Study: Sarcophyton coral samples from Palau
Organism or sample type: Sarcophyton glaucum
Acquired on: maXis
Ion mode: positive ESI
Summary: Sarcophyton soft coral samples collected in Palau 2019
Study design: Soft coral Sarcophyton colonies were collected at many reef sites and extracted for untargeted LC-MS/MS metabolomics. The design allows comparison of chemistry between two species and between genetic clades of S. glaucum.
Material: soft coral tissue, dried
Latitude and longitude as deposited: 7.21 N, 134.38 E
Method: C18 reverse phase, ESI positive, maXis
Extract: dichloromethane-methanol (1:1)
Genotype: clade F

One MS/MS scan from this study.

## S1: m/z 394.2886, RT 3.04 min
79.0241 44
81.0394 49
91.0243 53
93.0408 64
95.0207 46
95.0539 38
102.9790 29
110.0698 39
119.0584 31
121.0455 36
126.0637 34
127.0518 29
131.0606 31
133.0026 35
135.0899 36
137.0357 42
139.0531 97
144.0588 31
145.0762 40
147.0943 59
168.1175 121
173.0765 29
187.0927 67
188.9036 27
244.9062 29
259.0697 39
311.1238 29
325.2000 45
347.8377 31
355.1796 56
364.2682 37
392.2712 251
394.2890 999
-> By mass alone: 131.0606 C8H7N2+.
